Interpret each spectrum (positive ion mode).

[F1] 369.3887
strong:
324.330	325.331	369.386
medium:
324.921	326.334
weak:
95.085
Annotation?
Composition C23H49N2O+; not identified further. RT = 8.6 min

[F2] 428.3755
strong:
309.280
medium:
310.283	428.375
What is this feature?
[M]+ of C25H50NO4; a weak lead is CCCCCCCCC=CCCCCCCCC(=O)OCC[N+](C)(CCO)CCO or something close to it. RT = 8.3 min.
Peaks: 428.375 = C25H50NO4+ (precursor) | 309.280 = C20H37O2+
Ranked candidates for C25H50NO4 [M]+: CCCCCCCCC=CCCCCCCCC(=O)OCC[N+](C)(CCO)CCO, p=0.59 | something else, p=0.41

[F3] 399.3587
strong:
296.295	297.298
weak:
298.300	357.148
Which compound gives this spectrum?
Likely pendecamaine, CCCCCCCCCCCCCCCC(=O)NCCC[N+](C)(C)CC(=O)[O-] or a close isomer (C23H46N2O3, [M+H]+). Likely class: Carboxylic acids and derivatives. RT = 7.8 min.
Peaks: 296.295 = C19H38NO+
Ranked candidates for C23H46N2O3 [M+H]+: pendecamaine, CCCCCCCCCCCCCCCC(=O)NCCC[N+](C)(C)CC(=O)[O-], p=0.80 | something else, p=0.20

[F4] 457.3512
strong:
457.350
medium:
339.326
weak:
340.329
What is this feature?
C24H50NaO6+; most likely C24H50O6 as [M+Na]+. No structure assigned. Likely class: Organooxygen compounds. Another ion of the same compound would help confirm this. RT = 9.7 min.
Peaks: 457.350 = C24H50NaO6+ (precursor) | 339.326 = C22H43O2+

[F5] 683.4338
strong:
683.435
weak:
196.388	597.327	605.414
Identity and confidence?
Tentative composition C37H63O11+. This scan alone may not settle the call. RT = 8.4 min

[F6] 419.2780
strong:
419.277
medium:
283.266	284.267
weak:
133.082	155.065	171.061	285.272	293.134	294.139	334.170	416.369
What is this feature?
Tentative composition C23H40NaO5+. Another ion of the same compound would help confirm this. RT = 8.6 min.
Peaks: 419.277 = C23H40NaO5+ (precursor) | 293.134 = C14H22NaO5+ | 283.266 = C18H35O2+ | 171.061 = C6H12NaO4+

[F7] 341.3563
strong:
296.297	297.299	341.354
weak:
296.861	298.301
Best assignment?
Likely N-[3-(dimethylamino)propyl]hexadecanamide, CCCCCCCCCCCCCCCC(=O)NCCCN(C)C or a close isomer (C21H44N2O, [M+H]+). Likely class: Fatty Acyls. RT = 7.8 min.
Peaks: 341.354 = C21H45N2O+ (precursor) | 296.297 = C19H38NO+ (C2H7N lost)
Ranked candidates for C21H44N2O [M+H]+: N-[3-(dimethylamino)propyl]hexadecanamide, CCCCCCCCCCCCCCCC(=O)NCCCN(C)C, p=0.74 | something else, p=0.26

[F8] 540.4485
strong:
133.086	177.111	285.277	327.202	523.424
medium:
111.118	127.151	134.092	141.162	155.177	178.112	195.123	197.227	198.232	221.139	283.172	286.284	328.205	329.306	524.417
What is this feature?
C28H62NO8+; most likely C28H58O8 as [M+NH4]+. No structure assigned. Likely class: Organooxygen compounds. This scan alone may not settle the call. RT = 9.7 min.
Peaks: 524.417 = C27H58NO8+ (CH4 lost) | 523.424 = C28H59O8+ (NH3 lost) | 327.202 = C14H31O8+ | 285.277 = C18H37O2+ | 197.227 = C14H29+ | 195.123 = C8H19O5+ | 141.162 = C10H21+ | 111.118 = C8H15+
Ranked candidates for C28H58O8 [M+NH4]+: CCCCCCCCCCCCCCOCCOCCOCCOCCOCCOCCOCCO, p=0.36 | something else, p=0.64

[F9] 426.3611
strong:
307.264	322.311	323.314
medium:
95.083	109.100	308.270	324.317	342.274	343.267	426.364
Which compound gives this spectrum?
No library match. Formula candidates: C25H48NO4+ (80% of fragment height). RT = 8.0 min

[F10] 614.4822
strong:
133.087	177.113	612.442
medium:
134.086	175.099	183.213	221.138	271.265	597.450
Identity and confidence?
C31H68NO10+; most likely C31H64O10 as [M+NH4]+. No structure assigned. RT = 9.1 min

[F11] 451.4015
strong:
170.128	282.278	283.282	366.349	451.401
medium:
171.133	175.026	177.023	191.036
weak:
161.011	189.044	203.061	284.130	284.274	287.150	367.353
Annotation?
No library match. Formula candidates: C26H51N4O2+ (84% of fragment height). RT = 7.7 min

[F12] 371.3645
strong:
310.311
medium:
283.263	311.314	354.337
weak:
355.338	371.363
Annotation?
C22H47N2O2+; most likely C22H46N2O2 as [M+H]+. No structure assigned. RT = 8.3 min.
Peaks: 371.363 = C22H47N2O2+ (precursor) | 354.337 = C22H44NO2+ (NH3 lost) | 310.311 = C20H40NO+ (C2H7NO lost) | 283.263 = C18H35O2+ (C4H12N2 lost)
Ranked candidates for C22H46N2O2 [M+H]+: N-[2-(2-hydroxyethylamino)ethyl]octadecanamide, CCCCCCCCCCCCCCCCCC(=O)NCCNCCO, p=0.30 | N-(2-aminoethyl)-N-(2-hydroxyethyl)octadecanamide, CCCCCCCCCCCCCCCCCC(=O)N(CCN)CCO, p=0.03 | something else, p=0.67

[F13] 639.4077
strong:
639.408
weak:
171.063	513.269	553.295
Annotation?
Tentative composition C33H60NaO10+. RT = 8.4 min.
Peaks: 639.408 = C33H60NaO10+ (precursor) | 553.295 = C27H46NaO10+ (C6H14 lost) | 513.269 = C24H42NaO10+
Ranked candidates for C33H60O10 [M+Na]+: Nonoxynol-9, CCCCCCCCCc1ccc(OCCOCCOCCOCCOCCOCCOCCOCCOCCO)cc1, p=0.11 | something else, p=0.89

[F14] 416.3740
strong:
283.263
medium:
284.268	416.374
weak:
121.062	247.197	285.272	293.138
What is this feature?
Tentative composition C24H50NO4+. RT = 8.6 min.
Peaks: 416.374 = C24H50NO4+ (precursor) | 283.263 = C18H35O2+

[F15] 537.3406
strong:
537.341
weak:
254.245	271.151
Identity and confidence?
Tentative composition C28H50NaO8+. This scan alone may not settle the call. RT = 8.0 min

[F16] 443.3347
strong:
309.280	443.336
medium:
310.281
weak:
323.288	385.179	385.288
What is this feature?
Tentative composition C23H48NaO6+. Another ion of the same compound would help confirm this. RT = 8.8 min.
Peaks: 443.336 = C23H48NaO6+ (precursor) | 385.288 = C20H42NaO5+ (C3H6O lost)

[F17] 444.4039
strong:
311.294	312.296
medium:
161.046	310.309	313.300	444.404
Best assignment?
Tentative composition C26H54NO4+. RT = 9.4 min.
Peaks: 444.404 = C26H54NO4+ (precursor) | 311.294 = C20H39O2+ | 310.309 = C20H40NO+
Ranked candidates for C26H54NO4 [M]+: CCCCCCCCCCCCCCCCCC(=O)OCC[N+](C)(C)CCOCCO (in silico), p=0.11 | something else, p=0.89

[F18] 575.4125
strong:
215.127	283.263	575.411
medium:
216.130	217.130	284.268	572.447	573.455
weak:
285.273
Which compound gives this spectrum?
C29H60NaO9+; most likely C29H60O9 as [M+Na]+. No structure assigned. Likely class: Organooxygen compounds. Another ion of the same compound would help confirm this. RT = 8.8 min.
Peaks: 575.411 = C29H60NaO9+ (precursor) | 283.263 = C18H35O2+

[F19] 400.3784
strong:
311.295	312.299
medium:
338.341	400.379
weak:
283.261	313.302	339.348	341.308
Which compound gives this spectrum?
Tentative composition C24H50NO3+. RT = 9.1 min.
Peaks: 400.379 = C24H50NO3+ (precursor) | 338.341 = C22H44NO+ (C2H6O2 lost) | 311.295 = C20H39O2+ (C4H11NO lost)
Ranked candidates for C24H50NO3 [M]+: 2-hydroxyethyl-dimethyl-(2-octadecanoyloxyethyl)azanium, CCCCCCCCCCCCCCCCCC(=O)OCC[N+](C)(C)CCO, p=0.45 | something else, p=0.55

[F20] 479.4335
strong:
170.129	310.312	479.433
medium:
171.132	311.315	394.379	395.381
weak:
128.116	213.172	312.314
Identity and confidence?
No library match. Formula candidates: C28H55N4O2+ (82% of fragment height). RT = 8.4 min

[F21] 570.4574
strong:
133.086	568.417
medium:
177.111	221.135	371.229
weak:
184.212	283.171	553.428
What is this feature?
C29H64NO9+; most likely C29H60O9 as [M+NH4]+. No structure assigned. Some main peaks are unassigned, so the spectrum may be mixed. RT = 9.2 min

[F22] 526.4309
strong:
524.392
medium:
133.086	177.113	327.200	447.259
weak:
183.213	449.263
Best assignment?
Composition C27H60NO8+; not identified further. This scan alone may not settle the call. Some main peaks are unassigned, so the spectrum may be mixed. RT = 9.2 min

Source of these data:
Organism listed for the study: Homo sapiens
Mass spectrometer: maXis
Material: child mattress dust
Health: no asthma
Dataset: Mattress Dust
Keywords: asthma
Accession: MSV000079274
